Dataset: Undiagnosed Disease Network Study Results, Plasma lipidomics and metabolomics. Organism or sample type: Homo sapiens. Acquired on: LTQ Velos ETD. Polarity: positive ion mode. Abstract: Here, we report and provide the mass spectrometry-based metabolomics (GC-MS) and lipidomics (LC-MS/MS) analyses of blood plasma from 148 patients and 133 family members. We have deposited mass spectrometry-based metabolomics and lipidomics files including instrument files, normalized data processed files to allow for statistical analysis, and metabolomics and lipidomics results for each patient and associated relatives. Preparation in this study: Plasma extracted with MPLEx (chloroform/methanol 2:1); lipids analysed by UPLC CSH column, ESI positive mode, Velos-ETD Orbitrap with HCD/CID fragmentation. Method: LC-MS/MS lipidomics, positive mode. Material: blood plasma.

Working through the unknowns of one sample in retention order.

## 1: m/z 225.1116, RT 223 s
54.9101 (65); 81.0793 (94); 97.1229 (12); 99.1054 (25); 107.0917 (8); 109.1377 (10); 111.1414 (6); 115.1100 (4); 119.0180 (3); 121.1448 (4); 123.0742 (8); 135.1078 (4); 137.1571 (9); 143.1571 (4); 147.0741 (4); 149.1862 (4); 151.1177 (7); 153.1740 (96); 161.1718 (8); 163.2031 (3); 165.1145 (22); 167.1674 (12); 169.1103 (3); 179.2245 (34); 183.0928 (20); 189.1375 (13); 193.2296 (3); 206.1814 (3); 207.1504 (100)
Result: Ion formula C12H17O4+; adduct and structure open. This scan alone may not settle the call. Much of the strong signal is not assigned to this ion.

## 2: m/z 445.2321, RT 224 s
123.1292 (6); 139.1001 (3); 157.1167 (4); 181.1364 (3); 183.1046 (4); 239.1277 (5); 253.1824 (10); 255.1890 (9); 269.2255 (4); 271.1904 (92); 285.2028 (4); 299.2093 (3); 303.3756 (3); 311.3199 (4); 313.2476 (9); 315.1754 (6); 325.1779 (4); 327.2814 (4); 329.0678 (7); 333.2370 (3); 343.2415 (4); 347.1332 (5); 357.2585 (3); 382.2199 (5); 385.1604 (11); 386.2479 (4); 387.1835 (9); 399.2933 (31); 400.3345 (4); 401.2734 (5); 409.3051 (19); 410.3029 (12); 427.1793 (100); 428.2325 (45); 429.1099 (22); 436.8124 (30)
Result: Best ion formula, uncertain: C24H33N2O6+. This scan alone may not settle the call.

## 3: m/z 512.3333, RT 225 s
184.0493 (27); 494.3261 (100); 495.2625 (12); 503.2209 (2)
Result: Ion formula C24H51NO8P+; adduct and structure open. This scan alone may not settle the call.

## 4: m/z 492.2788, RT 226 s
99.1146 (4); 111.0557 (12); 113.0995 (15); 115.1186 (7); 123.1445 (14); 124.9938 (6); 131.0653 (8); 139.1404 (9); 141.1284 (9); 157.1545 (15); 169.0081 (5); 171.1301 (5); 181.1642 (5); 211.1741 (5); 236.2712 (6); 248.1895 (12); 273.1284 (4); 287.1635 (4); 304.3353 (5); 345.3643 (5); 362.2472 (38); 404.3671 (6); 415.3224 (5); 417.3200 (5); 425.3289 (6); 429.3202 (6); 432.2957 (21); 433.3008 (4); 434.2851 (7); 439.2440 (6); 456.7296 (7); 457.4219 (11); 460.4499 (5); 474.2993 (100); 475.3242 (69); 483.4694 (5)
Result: Ion formula C23H42NO10+; adduct and structure open. This scan alone may not settle the call.

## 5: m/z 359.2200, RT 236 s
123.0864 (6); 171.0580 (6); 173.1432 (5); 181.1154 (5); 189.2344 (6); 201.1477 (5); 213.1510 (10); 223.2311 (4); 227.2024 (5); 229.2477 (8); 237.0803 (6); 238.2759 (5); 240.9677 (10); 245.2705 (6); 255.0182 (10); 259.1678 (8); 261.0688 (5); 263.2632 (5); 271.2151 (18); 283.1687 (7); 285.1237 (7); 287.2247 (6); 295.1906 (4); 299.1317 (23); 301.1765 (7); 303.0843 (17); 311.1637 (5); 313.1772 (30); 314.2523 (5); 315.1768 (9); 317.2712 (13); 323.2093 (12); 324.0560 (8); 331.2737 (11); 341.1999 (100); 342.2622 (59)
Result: Best ion formula, uncertain: C22H31O4+. This scan alone may not settle the call.

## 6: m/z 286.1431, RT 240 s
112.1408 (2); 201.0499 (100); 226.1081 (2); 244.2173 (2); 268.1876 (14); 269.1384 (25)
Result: Best ion formula, uncertain: C17H20NO3+.

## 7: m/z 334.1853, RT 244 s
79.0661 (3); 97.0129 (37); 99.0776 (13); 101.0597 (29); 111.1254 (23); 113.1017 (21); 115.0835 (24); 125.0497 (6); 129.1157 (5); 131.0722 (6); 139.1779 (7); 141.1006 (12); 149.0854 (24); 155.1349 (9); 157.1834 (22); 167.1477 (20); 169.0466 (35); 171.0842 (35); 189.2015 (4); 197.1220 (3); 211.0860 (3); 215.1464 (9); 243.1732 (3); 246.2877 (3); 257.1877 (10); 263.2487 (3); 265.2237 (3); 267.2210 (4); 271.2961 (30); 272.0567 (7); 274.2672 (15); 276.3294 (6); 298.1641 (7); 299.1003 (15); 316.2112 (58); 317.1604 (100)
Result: Ion formula C15H28NO7+; adduct and structure open. This scan alone may not settle the call.

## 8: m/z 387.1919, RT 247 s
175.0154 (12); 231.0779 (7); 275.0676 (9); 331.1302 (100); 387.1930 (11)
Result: Neutral losses: C4H8 to 331.1302. Ranked ion formulas (unconfirmed): C19H32O6P+, score 0.56; C24H28NaO3+, score 0.09. If right, neutral C19H31O6P, [M+H]+. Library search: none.
